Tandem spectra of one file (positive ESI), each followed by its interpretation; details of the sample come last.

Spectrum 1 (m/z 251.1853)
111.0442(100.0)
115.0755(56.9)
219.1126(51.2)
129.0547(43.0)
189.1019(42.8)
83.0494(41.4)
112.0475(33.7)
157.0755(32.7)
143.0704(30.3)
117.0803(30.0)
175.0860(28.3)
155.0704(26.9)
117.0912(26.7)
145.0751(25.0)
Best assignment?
Likely formula C12H26O5 ([M+H]+, ion C12H27O5+). Much of the strong signal is not assigned to this ion. Retention 292 s.

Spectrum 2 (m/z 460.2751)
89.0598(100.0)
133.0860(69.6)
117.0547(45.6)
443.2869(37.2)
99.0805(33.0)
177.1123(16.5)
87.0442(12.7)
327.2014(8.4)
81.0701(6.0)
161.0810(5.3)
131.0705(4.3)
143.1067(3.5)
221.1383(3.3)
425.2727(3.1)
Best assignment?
[M+NH4]+ of C19H38O11; best candidate, uncertain: COC(=O)COCCOCCOCCOCCOCCOCCOCCOCCO. A better scan would help confirm this. Estimated probability 0.66. Retention 278 s.
Peak formulas, by exact mass: 81.0701 = C6H9+ | 87.0442 = C4H7O2+ | 89.0598 = C4H9O2+ | 99.0805 = C6H11O+ | 117.0547 = C5H9O3+ | 131.0705 = C6H11O3+ | 133.0860 = C6H13O3+ | 161.0810 = C7H13O4+ | 177.1123 = C8H17O4+ | 327.2014 = C14H31O8+ loss of C5H11NO3
Chance of each structure for C19H38O11 [M+NH4]+: COC(=O)COCCOCCOCCOCCOCCOCCOCCOCCO 0.66 | O=C(O)CCOCCOCCOCCOCCOCCOCCOCCOCCO 0.04 | none of these 0.30

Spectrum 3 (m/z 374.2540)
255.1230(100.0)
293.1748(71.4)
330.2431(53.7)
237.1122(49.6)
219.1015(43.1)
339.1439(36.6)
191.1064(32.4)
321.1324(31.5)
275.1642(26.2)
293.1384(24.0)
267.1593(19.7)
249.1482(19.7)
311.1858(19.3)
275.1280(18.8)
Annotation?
Probably not a sample metabolite as such: calcium adduct ion, CaC14H39N4O3Na+. Estimated probability 0.64. Retention 312 s.

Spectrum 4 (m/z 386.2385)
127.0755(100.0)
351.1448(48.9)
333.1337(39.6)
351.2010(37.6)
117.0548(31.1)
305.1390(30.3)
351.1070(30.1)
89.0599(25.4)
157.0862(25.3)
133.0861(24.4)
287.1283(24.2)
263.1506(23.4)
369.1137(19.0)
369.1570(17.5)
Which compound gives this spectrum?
Composition C16H36NO9+; not identified further. A better scan would help confirm this. Much of the strong signal is not assigned to this ion. Retention 258 s.

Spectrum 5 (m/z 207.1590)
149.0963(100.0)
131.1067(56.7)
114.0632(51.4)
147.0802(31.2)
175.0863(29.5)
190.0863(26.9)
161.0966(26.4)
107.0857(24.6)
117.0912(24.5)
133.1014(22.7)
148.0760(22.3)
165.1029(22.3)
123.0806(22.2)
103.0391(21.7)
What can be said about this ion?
Likely formula C10H22O4 ([M+H]+, ion C10H23O4+). Much of the strong signal is not assigned to this ion. Retention 269 s.

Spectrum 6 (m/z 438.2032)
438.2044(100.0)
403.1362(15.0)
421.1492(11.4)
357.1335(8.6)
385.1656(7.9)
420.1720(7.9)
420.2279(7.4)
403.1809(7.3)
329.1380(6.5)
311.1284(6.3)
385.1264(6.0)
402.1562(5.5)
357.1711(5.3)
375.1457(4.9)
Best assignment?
No formula scored well. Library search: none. Retention 271 s.

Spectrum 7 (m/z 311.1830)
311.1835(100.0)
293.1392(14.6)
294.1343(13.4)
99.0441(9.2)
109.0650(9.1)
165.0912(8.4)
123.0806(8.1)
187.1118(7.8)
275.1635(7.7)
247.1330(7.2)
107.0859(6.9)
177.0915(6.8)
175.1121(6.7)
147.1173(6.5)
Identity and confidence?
Likely formula C15H28O5 ([M+Na]+, ion C15H28NaO5+). Another ion of the same compound would help confirm this. Estimated probability 0.85. Retention 276 s.
Peak formulas, by exact mass: 99.0441 = C5H7O2+ | 107.0859 = C8H11+ | 109.0650 = C7H9O+ | 123.0806 = C8H11O+ loss of C7H17NaO4 | 147.1173 = C11H15+ loss of C4H13NaO5 | 165.0912 = C10H13O2+ loss of C5H15NaO3 | 175.1121 = C12H15O+ loss of C3H13NaO4 | 187.1118 = C13H15O+ loss of C2H13NaO4 | 311.1835 = C15H28NaO5+ precursor

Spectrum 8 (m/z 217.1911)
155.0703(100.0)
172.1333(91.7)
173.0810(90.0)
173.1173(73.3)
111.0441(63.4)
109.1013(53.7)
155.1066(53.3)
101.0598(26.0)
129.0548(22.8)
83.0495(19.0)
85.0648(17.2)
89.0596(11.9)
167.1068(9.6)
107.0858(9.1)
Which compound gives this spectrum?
Possibly a dimer of the ion at 109.1013. Losses from the precursor: C2H7N to 172.1333. Low-mass fragments fit 172.1333 C9H18NO2+, 109.1013 C8H13+, 101.0598 C5H9O2+, 89.0596 C4H9O2+, 85.0648 C5H9O+. No formula scored well. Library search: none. Retention 258 s.

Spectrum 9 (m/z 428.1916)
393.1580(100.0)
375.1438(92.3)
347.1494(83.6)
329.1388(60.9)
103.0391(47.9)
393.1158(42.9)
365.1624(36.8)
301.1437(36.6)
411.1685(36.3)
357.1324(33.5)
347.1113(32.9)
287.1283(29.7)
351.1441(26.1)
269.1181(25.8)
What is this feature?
Likely formula C20H26O9 ([M+NH4]+, ion C20H30NO9+). Estimated probability 0.95. Retention 300 s.
Peak formulas, by exact mass: 103.0391 = C4H7O3+ | 269.1181 = C17H17O3+ loss of C3H13NO6 | 287.1283 = C17H19O4+ loss of C3H11NO5 | 301.1437 = C18H21O4+ loss of C2H9NO5 | 329.1388 = C19H21O5+ loss of CH9NO4 | 347.1494 = C19H23O6+ loss of CH7NO3 | 351.1441 = C18H23O7+ loss of C2H7NO2 | 357.1324 = C20H21O6+ loss of H9NO3 | 375.1438 = C20H23O7+ loss of 2 H2O + NH3

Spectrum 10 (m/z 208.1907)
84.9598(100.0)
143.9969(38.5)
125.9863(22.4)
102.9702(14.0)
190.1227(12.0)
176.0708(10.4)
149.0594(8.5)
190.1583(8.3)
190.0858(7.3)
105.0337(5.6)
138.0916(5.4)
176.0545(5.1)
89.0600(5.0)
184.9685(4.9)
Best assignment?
Best ion formula, uncertain: C10H26NO3+. The call may need more than this one scan. Much of the strong signal is not assigned to this ion. Retention 301 s.

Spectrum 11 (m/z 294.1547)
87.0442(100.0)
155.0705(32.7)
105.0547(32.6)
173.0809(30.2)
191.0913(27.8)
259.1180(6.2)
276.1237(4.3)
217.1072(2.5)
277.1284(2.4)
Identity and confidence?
[M+NH4]+ of C12H20O7; best candidate, uncertain: 3R-[3R-(3R-Hydroxybutyryloxy)-butyryloxy)buteric acid, CC(O)CC(=O)OC(C)CC(=O)OC(C)CC(=O)O. Estimated probability 0.70. Retention 307 s.
Peak formulas, by exact mass: 87.0442 = C4H7O2+ | 105.0547 = C4H9O3+ loss of C8H15NO4 | 155.0705 = C8H11O3+ loss of C4H13NO4 | 173.0809 = C8H13O4+ loss of C4H11NO3 | 191.0913 = C8H15O5+ loss of C4H9NO2 | 259.1180 = C12H19O6+ loss of H2O + NH3
Chance of each structure for C12H20O7 [M+NH4]+: 3R-[3R-(3R-Hydroxybutyryloxy)-butyryloxy)buteric acid, CC(O)CC(=O)OC(C)CC(=O)OC(C)CC(=O)O 0.70 | none of these 0.30

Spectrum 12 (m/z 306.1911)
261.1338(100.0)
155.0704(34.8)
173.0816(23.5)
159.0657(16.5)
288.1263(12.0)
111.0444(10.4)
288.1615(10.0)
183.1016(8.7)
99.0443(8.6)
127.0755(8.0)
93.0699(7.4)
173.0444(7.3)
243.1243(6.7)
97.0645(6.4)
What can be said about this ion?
Likely formula C14H24O6 ([M+NH4]+, ion C14H28NO6+). Estimated probability 0.72. Retention 308 s.
Peak formulas, by exact mass: 93.0699 = C7H9+ | 97.0645 = C6H9O+ | 99.0443 = C5H7O2+ | 111.0444 = C6H7O2+ loss of C8H21NO4 | 127.0755 = C7H11O2+ loss of C7H17NO4 | 155.0704 = C8H11O3+ loss of C6H17NO3 | 159.0657 = C7H11O4+ loss of C7H17NO2 | 173.0816 = C8H13O4+ loss of C6H15NO2 | 261.1338 = C12H21O6+ loss of C2H7N

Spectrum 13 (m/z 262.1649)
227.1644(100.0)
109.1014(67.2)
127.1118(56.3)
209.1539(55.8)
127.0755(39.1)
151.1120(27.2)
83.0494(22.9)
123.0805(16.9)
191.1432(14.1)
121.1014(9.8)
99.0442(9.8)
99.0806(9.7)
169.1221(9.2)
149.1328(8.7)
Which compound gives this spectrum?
Likely formula C12H20O5 ([M+NH4]+, ion C12H24NO5+). A better scan would help confirm this. Estimated probability 0.87. Retention 290 s.
Peak formulas, by exact mass: 83.0494 = C5H7O+ loss of C7H17NO4 | 99.0442 = C5H7O2+ loss of C7H17NO3 | 99.0806 = C6H11O+ loss of C6H13NO4 | 109.1014 = C8H13+ loss of C4H11NO5 | 121.1014 = C9H13+ loss of C3H11NO5 | 123.0805 = C8H11O+ loss of C4H13NO4 | 127.0755 = C7H11O2+ loss of C5H13NO3 | 127.1118 = C8H15O+ loss of C4H9NO4 | 149.1328 = C11H17+ loss of CH7NO5 | 151.1120 = C10H15O+ loss of C2H9NO4 | 169.1221 = C10H17O2+ loss of C2H7NO3

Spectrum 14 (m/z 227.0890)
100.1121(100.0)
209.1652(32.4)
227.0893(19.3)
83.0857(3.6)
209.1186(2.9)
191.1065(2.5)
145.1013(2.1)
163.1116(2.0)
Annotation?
Composition C9H16NaO5+; not identified further. Another ion of the same compound would help confirm this. Much of the strong signal is not assigned to this ion. Retention 265 s.

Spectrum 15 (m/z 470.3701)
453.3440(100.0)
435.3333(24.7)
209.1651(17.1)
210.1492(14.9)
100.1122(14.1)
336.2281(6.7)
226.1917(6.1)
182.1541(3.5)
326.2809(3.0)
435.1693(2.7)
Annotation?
[M+NH4]+ of C24H44N4O4; best candidate, uncertain: O=C1CCCCC(=O)NCCCCCCNC(=O)CCCCC(=O)NCCCCCCN1. Likely class: Lactams. Estimated probability 0.68. Retention 291 s.
Peak formulas, by exact mass: 100.1122 = C6H14N+ | 209.1651 = C12H21N2O+ | 210.1492 = C12H20NO2+ | 226.1917 = C12H24N3O+ | 435.3333 = C24H43N4O3+ loss of H2O + NH3 | 453.3440 = C24H45N4O4+ loss of NH3
Chance of each structure for C24H44N4O4 [M+NH4]+: O=C1CCCCC(=O)NCCCCCCNC(=O)CCCCC(=O)NCCCCCCN1 0.68 | none of these 0.32

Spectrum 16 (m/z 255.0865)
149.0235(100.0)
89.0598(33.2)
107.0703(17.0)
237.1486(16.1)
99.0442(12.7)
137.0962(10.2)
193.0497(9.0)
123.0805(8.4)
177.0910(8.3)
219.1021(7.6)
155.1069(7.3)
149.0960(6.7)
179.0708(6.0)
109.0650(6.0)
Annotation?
[M+H]+ of C12H14O6; best candidate, uncertain: 2-[2-(2-hydroxyethoxy)ethoxycarbonyl]benzoic acid, O=C(O)c1ccccc1C(=O)OCCOCCO. Estimated probability 0.53. Retention 271 s.
Peak formulas, by exact mass: 89.0598 = C4H9O2+ loss of C8H6O4 | 99.0442 = C5H7O2+ loss of C7H8O4 | 107.0703 = C4H11O3+ loss of C8H4O3 | 109.0650 = C7H9O+ loss of C5H6O5 | 123.0805 = C8H11O+ loss of C4H4O5 | 137.0962 = C9H13O+ loss of C3H2O5 | 149.0235 = C8H5O3+ loss of C4H10O3 | 149.0960 = C10H13O+ loss of C2H2O5 | 155.1069 = C9H15O2+ loss of C3O4 | 177.0910 = C11H13O2+ loss of CH2O4 | 179.0708 = C10H11O3+ loss of C2H4O3 | 193.0497 = C10H9O4+ loss of C2H6O2
Chance of each structure for C12H14O6 [M+H]+: 2-[2-(2-hydroxyethoxy)ethoxycarbonyl]benzoic acid, O=C(O)c1ccccc1C(=O)OCCOCCO 0.53 | bis(2-hydroxyethyl) benzene-1,2-dicarboxylate, O=C(OCCO)c1ccccc1C(=O)OCCO 0.05 | none of these 0.42

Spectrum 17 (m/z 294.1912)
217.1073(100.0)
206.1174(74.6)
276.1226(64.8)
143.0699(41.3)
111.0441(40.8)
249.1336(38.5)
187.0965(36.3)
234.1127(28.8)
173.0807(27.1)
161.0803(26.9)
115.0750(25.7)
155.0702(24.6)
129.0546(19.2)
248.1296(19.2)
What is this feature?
Best ion formula, uncertain: C13H28NO6+. Estimated probability 0.53. Retention 301 s.
Peak formulas, by exact mass: 111.0441 = C6H7O2+ loss of C7H21NO4 | 115.0750 = C6H11O2+ loss of C7H17NO4 | 129.0546 = C6H9O3+ loss of C7H19NO3 | 143.0699 = C7H11O3+ loss of C6H17NO3 | 155.0702 = C8H11O3+ loss of C5H17NO3 | 161.0803 = C7H13O4+ loss of C6H15NO2 | 206.1174 = C12H16NO2+ loss of CH12O4 | 217.1073 = C10H17O5+ loss of C3H11NO | 249.1336 = C11H21O6+ loss of C2H7N

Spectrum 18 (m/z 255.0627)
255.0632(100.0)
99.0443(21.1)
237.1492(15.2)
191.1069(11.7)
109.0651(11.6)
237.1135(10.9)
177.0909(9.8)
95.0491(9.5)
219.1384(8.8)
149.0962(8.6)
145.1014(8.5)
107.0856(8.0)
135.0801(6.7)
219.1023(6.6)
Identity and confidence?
Low-mass fragments fit 135.0801 C9H11O+, 109.0651 C7H9O+, 99.0443 C5H7O2+, 95.0491 C6H7O+. No formula scored well. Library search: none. Retention 285 s.

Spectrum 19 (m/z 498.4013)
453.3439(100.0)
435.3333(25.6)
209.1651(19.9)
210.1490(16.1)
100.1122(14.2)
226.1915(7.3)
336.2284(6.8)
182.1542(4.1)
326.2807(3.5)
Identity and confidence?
Best ion formula, uncertain: C25H56NO8+. The call may need more than this one scan. Estimated probability 0.58. Retention 289 s.
Peak formulas, by exact mass: 182.1542 = C11H20NO+ | 210.1490 = C12H20NO2+ | 435.3333 = C23H47O7+ loss of C2H9NO | 453.3439 = C23H49O8+ loss of C2H7N
Chance of each structure for C25H52O8 [M+NH4]+: CCCCCCCCCCCOCCOCCOCCOCCOCCOCCOCCO 0.35 | none of these 0.65

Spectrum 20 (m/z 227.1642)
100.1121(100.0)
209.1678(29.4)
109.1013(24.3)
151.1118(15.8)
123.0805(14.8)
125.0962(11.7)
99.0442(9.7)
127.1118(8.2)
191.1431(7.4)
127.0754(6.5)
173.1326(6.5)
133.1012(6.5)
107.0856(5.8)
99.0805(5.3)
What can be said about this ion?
Likely formula C13H22O3 ([M+H]+, ion C13H23O3+). Much of the strong signal is not assigned to this ion. Retention 298 s.

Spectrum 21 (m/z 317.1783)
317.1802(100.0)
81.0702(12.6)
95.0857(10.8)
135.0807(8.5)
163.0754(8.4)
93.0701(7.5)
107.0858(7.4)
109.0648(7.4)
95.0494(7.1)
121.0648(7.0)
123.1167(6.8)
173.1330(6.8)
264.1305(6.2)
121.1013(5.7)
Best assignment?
Best ion formula, uncertain: C16H29O4S+. Another ion of the same compound would help confirm this. Estimated probability 0.63. Retention 265 s.
Peak formulas, by exact mass: 81.0702 = C6H9+ | 93.0701 = C7H9+ | 95.0494 = C6H7O+ | 95.0857 = C7H11+ | 107.0858 = C8H11+ | 109.0648 = C7H9O+ | 121.0648 = C8H9O+ loss of C8H20O3S | 121.1013 = C9H13+ loss of C7H16O4S | 123.1167 = C9H15+ loss of C7H14O4S | 135.0807 = C9H11O+ loss of C7H18O3S | 163.0754 = C10H11O2+ loss of C6H18O2S | 173.1330 = C13H17+ loss of C3H12O4S | 317.1802 = C16H29O4S+ precursor

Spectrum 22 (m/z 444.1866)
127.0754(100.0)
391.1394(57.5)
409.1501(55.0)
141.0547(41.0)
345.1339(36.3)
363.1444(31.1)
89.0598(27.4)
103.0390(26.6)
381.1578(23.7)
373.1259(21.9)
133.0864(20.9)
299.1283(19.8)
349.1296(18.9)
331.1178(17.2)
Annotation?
Composition C20H30NO10+; not identified further. A better scan would help confirm this. Estimated probability 0.98. Retention 274 s.
Peak formulas, by exact mass: 89.0598 = C4H9O2+ | 103.0390 = C4H7O3+ | 127.0754 = C7H11O2+ | 133.0864 = C6H13O3+ | 141.0547 = C7H9O3+ | 299.1283 = C18H19O4+ loss of C2H11NO6 | 331.1178 = C18H19O6+ loss of C2H11NO4 | 345.1339 = C19H21O6+ loss of CH9NO4 | 349.1296 = C18H21O7+ loss of C2H9NO3 | 363.1444 = C19H23O7+ loss of CH7NO3 | 391.1394 = C20H23O8+ loss of 2 H2O + NH3 | 409.1501 = C20H25O9+ loss of H2O + NH3

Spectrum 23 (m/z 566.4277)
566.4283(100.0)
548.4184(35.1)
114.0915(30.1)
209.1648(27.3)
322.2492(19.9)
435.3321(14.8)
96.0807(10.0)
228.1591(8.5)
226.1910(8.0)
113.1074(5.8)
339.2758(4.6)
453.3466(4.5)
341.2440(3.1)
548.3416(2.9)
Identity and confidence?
[M+H]+ of C30H55N5O5; best candidate, uncertain: O=C1CCCCCNC(=O)CCCCCNC(=O)CCCCCNC(=O)CCCCCNC(=O)CCCCCN1. Estimated probability 0.58. Retention 293 s.
Peak formulas, by exact mass: 96.0807 = C6H10N+ | 113.1074 = C6H13N2+ | 114.0915 = C6H12NO+ | 209.1648 = C12H21N2O+ | 226.1910 = C12H24N3O+ | 228.1591 = C12H22NO3+ | 322.2492 = C18H32N3O2+ | 339.2758 = C18H35N4O2+ | 341.2440 = C18H33N2O4+ | 435.3321 = C24H43N4O3+ loss of C6H13NO2 | 548.4184 = C30H54N5O4+ loss of H2O | 566.4283 = C30H56N5O5+ precursor
Chance of each structure for C30H55N5O5 [M+H]+: O=C1CCCCCNC(=O)CCCCCNC(=O)CCCCCNC(=O)CCCCCNC(=O)CCCCCN1 0.58 | none of these 0.42

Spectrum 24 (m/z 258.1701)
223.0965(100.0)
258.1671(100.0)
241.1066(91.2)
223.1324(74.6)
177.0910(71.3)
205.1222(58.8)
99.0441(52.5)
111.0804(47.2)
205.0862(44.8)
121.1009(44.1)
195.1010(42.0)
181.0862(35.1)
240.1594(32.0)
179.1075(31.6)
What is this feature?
Composition C13H24NO4+; not identified further. Estimated probability 0.97. Retention 257 s.
Peak formulas, by exact mass: 99.0441 = C5H7O2+ loss of C8H17NO2 | 111.0804 = C7H11O+ loss of C6H13NO3 | 121.1009 = C9H13+ loss of C4H11NO4 | 177.0910 = C11H13O2+ loss of C2H11NO2 | 179.1075 = C11H15O2+ loss of C2H9NO2 | 181.0862 = C10H13O3+ loss of C3H11NO | 195.1010 = C11H15O3+ loss of C2H9NO | 205.1222 = C13H17O2+ loss of 2 H2O + NH3 | 223.1324 = C13H19O3+ loss of H2O + NH3 | 240.1594 = C13H22NO3+ loss of H2O | 258.1671 = C13H24NO4+ precursor

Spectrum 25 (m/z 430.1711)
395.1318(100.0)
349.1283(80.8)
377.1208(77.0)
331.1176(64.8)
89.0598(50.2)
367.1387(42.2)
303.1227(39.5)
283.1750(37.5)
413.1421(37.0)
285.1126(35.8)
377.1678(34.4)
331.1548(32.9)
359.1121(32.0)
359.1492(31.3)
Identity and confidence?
Composition C19H28NO10+; not identified further. Estimated probability 1.00. Retention 258 s.
Peak formulas, by exact mass: 89.0598 = C4H9O2+ | 285.1126 = C17H17O4+ loss of C2H11NO6 | 303.1227 = C17H19O5+ loss of C2H9NO5 | 331.1176 = C18H19O6+ loss of CH9NO4 | 349.1283 = C18H21O7+ loss of CH7NO3 | 359.1121 = C19H19O7+ loss of H9NO3 | 367.1387 = C18H23O8+ loss of CH5NO2 | 377.1678 = C16H27NO9+•

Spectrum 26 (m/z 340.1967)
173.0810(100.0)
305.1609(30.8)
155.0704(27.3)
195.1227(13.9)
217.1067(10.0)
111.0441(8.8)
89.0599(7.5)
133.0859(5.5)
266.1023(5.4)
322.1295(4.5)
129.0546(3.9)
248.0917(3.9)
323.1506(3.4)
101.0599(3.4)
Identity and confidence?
Tentatively O=C(O)CCCCC(=O)OCCOCCOCCOCCO or a related isomer (C14H26O8, [M+NH4]+). Estimated probability 0.52. Retention 262 s.
Peak formulas, by exact mass: 89.0599 = C4H9O2+ | 111.0441 = C6H7O2+ | 133.0859 = C6H13O3+ | 155.0704 = C8H11O3+ loss of C6H19NO5 | 173.0810 = C8H13O4+ loss of C6H17NO4 | 195.1227 = C8H19O5+ loss of C6H11NO3
Chance of each structure for C14H26O8 [M+NH4]+: O=C(O)CCCCC(=O)OCCOCCOCCOCCO 0.27 | bis[2-(2-hydroxyethoxy)ethyl] hexanedioate, O=C(CCCCC(=O)OCCOCCO)OCCOCCO 0.06 | none of these 0.67

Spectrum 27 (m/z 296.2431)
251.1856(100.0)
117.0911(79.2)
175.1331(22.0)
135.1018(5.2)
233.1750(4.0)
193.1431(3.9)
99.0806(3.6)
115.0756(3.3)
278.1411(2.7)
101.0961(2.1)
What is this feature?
[M+NH4]+ of C14H30O5; best candidate, uncertain: CCOCC(C)OCC(C)OCC(C)OCC(C)O. Estimated probability 0.62. Retention 280 s.
Peak formulas, by exact mass: 117.0911 = C6H13O2+ loss of C8H21NO3 | 135.1018 = C6H15O3+ loss of C8H19NO2 | 251.1856 = C12H27O5+ loss of C2H7N
Chance of each structure for C14H30O5 [M+NH4]+: CCOCC(C)OCC(C)OCC(C)OCC(C)O 0.62 | 2-[2-[2-(2-ethoxypropoxy)propoxy]propoxy]propan-1-ol, CCOC(C)COC(C)COC(C)COC(C)CO 0.06 | none of these 0.32

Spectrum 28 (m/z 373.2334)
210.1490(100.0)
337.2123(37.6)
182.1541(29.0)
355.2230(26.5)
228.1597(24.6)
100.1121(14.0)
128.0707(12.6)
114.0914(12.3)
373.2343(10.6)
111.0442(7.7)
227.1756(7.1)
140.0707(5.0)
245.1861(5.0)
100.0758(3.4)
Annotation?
Likely O=C(O)CCCCC(=O)NCCCCCCNC(=O)CCCCC(=O)O (C18H32N2O6, [M+H]+). Estimated probability 0.74. Retention 274 s.
Peak formulas, by exact mass: 100.1121 = C6H14N+ | 111.0442 = C6H7O2+ | 114.0914 = C6H12NO+ | 128.0707 = C6H10NO2+ | 140.0707 = C7H10NO2+ | 182.1541 = C11H20NO+ loss of C7H13NO5 | 210.1490 = C12H20NO2+ loss of C6H13NO4 | 227.1756 = C12H23N2O2+ loss of C6H10O4 | 228.1597 = C12H22NO3+ from *CCCCCCNC(=O)CCCCC(=O)O | 245.1861 = C12H25N2O3+ from *NCCCCCCNC(=O)CCCCC(=O)O | 337.2123 = C18H29N2O4+ loss of 2 H2O | 355.2230 = C18H31N2O5+ loss of H2O | 373.2343 = C18H33N2O6+ precursor
Chance of each structure for C18H32N2O6 [M+H]+: O=C(O)CCCCC(=O)NCCCCCCNC(=O)CCCCC(=O)O 0.74 | none of these 0.26

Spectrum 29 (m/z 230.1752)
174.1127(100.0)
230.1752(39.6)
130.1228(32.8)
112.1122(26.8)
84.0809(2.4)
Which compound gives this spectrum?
Likely Icaridin, CCC(C)OC(=O)N1CCCCC1CCO (C12H23NO3, [M+H]+). Likely class: Piperidines. Estimated probability 0.81. Retention 285 s.
Peak formulas, by exact mass: 112.1122 = C7H14N+ loss of C5H10O3 | 130.1228 = C7H16NO+ from *N1CCCCC1CCO | 174.1127 = C8H16NO3+ from *OC(=O)N1CCCCC1CCO | 230.1752 = C12H24NO3+ precursor
Chance of each structure for C12H23NO3 [M+H]+: Icaridin, CCC(C)OC(=O)N1CCCCC1CCO 0.81 | none of these 0.19

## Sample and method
Source given for the study: environmental samples
MS platform: Q Exactive
Sample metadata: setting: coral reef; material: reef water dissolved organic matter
Study: Moorea2021 Diel PearlJam Recharge
Keywords: Coral reefs, DOM
Accession: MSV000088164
